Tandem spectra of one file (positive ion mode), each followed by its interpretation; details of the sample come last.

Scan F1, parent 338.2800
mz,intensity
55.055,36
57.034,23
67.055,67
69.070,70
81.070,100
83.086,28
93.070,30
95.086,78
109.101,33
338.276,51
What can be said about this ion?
Small ions: 95.086 C7H11+, 81.070 C6H9+, 69.070 C5H9+, 67.055 C5H7+, 55.055 C4H7+. It comes off at 5.9 min.

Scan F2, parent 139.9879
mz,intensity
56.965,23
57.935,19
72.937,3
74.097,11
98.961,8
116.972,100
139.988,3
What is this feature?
Likely inorganic or metal-containing ion. (p = 0.80). It comes off at 6.0 min.

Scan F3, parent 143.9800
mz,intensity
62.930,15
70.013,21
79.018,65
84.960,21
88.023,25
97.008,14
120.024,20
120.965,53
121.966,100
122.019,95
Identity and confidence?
Likely inorganic or metal-containing ion. (p = 0.80). It comes off at 6.2 min.

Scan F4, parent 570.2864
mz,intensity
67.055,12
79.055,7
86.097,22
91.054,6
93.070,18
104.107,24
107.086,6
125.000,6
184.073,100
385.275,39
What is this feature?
Small ions: 104.107 C5H14NO+, 93.070 C7H9+, 86.097 C5H12N+, 79.055 C6H7+, 67.055 C5H7+. It comes off at 6.1 min.

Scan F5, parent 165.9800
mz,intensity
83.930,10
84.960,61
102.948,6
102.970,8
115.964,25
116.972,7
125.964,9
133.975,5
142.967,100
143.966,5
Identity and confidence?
Likely inorganic or metal-containing ion. (p = 0.80). It comes off at 5.7 min.

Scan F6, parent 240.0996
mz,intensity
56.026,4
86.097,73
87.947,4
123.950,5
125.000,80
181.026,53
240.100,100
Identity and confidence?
Neutral losses: C3H9N to 181.026. Tentatively C[N+](C)(C)CCOP(=O)(O)OCCC=O or a related isomer (C8H19NO5P, [M]+). (p = 0.50). It comes off at 6.0 min.
Structure candidates, most likely first: Glycero-3-phosphocholine, C[N+](C)(C)CCOP(=O)([O-])OCC(O)CO as [M+H-H2O]+: 0.30; C[N+](C)(C)CCOP(=O)(O)OCCC=O as [M]+: 0.21; C[N+](C)(C)CCOP(=O)([O-])OCC1CO1 as [M+H]+: 0.06; 2-oxopropyl 2-(trimethylazaniumyl)ethyl phosphate, CC(=O)COP(=O)([O-])OCC[N+](C)(C)C as [M]+: 0.06; other: 0.37

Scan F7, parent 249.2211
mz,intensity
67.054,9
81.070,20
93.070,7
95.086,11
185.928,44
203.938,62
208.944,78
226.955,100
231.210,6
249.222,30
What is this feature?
Ion formula C17H29O+; adduct and structure open. This scan alone may not settle the call. Much of the strong signal is not assigned to this ion. It comes off at 5.6 min.

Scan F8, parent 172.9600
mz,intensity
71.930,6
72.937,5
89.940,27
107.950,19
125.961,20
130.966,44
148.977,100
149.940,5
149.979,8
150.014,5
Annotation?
Likely inorganic or metal-containing ion. (p = 0.80). It comes off at 5.9 min.

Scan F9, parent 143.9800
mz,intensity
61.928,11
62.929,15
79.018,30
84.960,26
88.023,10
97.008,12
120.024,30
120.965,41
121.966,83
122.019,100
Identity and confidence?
Likely inorganic or metal-containing ion. (p = 0.80). It comes off at 5.6 min.

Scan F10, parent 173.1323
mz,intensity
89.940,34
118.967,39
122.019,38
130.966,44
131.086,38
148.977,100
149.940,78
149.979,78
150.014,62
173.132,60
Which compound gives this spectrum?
Neutral losses: C3H6 to 131.086. Ion formula C13H17+; adduct and structure open. This scan alone may not settle the call. Much of the strong signal is not assigned to this ion. It comes off at 5.9 min.

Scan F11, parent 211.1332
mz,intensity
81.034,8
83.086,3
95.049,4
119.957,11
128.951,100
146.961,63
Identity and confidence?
Likely formula C12H18O3 ([M+H]+, ion C12H19O3+). Much of the strong signal is not assigned to this ion. It comes off at 5.7 min.

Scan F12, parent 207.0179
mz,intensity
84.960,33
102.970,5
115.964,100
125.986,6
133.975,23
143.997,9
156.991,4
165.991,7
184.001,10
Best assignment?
Likely inorganic or metal-containing ion. (p = 0.80). It comes off at 5.7 min.

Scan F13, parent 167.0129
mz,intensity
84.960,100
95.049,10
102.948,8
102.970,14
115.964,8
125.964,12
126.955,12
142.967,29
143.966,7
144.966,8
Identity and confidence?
Likely inorganic or metal-containing ion. (p = 0.80). It comes off at 5.7 min.

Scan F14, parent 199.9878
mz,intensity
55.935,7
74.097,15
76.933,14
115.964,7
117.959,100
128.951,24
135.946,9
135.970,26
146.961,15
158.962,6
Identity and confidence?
Likely inorganic or metal-containing ion. (p = 0.80). It comes off at 5.9 min.

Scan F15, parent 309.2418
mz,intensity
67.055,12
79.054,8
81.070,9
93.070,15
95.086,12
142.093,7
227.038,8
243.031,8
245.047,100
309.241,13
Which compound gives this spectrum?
Ion formula probably C19H33O3+. This scan alone may not settle the call. Much of the strong signal is not assigned to this ion. It comes off at 5.7 min.

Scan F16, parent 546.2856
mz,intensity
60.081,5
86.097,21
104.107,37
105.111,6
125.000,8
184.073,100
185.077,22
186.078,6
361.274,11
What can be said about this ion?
A weak lead: LPS 20:4, C26H44NO9P, [M+H]+. (p = 0.67). It comes off at 6.1 min.

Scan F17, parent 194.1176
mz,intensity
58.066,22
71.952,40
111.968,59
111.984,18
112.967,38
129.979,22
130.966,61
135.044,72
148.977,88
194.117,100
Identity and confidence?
Neutral losses: C3H9N to 135.044. Ion formula C11H16NO2+; adduct and structure open. Much of the strong signal is not assigned to this ion. It comes off at 6.0 min.

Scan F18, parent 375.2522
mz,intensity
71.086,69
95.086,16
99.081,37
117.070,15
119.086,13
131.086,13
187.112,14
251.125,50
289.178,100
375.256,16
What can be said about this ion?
Ion formula C23H35O4+; adduct and structure open. This scan alone may not settle the call. (p = 0.95). It comes off at 6.1 min.

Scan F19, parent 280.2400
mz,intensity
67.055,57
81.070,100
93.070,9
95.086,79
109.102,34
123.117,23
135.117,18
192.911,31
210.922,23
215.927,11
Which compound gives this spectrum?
Ion formula probably C16H35KN+. Another ion of the same compound would help confirm this. It comes off at 6.1 min.

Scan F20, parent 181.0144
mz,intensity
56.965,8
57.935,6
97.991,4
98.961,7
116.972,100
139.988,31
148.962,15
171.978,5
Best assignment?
Likely inorganic or metal-containing ion. (p = 0.80). It comes off at 5.7 min.

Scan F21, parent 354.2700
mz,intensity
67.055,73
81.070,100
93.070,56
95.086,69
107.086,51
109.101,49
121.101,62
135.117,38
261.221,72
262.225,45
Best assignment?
Small ions: 121.101 C9H13+, 95.086 C7H11+, 93.070 C7H9+, 81.070 C6H9+, 67.055 C5H7+. It comes off at 6.1 min.

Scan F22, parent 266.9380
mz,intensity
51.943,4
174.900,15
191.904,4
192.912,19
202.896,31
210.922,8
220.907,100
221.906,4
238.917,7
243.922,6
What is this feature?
Likely inorganic or metal-containing ion. (p = 0.80). It comes off at 5.7 min.

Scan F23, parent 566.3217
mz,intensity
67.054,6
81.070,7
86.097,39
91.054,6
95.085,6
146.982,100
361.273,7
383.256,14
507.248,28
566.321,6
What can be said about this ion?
Neutral losses: C3H9N to 507.248. Likely formula C28H50NO7P ([M+Na]+, ion C28H50NNaO7P+). Class: Glycerophospholipids. (p = 0.98). It comes off at 5.9 min.

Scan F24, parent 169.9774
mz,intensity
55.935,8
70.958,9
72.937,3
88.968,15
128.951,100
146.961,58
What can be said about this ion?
Likely inorganic or metal-containing ion. (p = 0.80). It comes off at 5.7 min.

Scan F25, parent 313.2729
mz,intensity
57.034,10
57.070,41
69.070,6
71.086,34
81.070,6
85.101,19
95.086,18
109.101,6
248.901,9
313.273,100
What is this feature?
Likely the lipid MG 16:0 (C19H38O4, [M+H-H2O]+). (p = 0.81). It comes off at 6.2 min.

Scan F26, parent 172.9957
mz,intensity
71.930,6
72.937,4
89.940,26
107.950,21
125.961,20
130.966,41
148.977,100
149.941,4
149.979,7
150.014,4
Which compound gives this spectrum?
Likely inorganic or metal-containing ion. (p = 0.80). It comes off at 5.6 min.

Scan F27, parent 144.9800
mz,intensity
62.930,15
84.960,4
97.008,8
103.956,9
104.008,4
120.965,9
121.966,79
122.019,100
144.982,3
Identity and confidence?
Likely inorganic or metal-containing ion. (p = 0.80). It comes off at 6.1 min.

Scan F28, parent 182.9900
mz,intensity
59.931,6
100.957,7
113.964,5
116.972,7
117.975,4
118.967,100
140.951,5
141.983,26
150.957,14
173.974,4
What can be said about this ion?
Likely inorganic or metal-containing ion. (p = 0.80). It comes off at 5.6 min.

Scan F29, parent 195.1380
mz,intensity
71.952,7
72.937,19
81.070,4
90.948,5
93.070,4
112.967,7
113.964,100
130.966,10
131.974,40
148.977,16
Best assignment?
Likely formula C12H18O2 ([M+H]+, ion C12H19O2+). Much of the strong signal is not assigned to this ion. It comes off at 5.6 min.

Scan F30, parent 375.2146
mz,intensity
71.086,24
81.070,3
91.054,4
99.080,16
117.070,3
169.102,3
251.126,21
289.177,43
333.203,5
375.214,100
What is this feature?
Neutral losses: C2H2O to 333.203. Ion formula probably C20H32NaO5+. Another ion of the same compound would help confirm this. (p = 0.54). It comes off at 6.1 min.

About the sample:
Organism: Mus musculus
Acquired on: Q Exactive
Preparation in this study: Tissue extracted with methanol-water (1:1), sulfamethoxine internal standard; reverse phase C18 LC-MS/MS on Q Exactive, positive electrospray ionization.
This injection: sex: female; method: C18 reverse phase, positive ESI, Q Exactive; material: adrenal gland; extract: methanol-water (1:1)
Data set: ABX 3D Mouse Plates 17-21
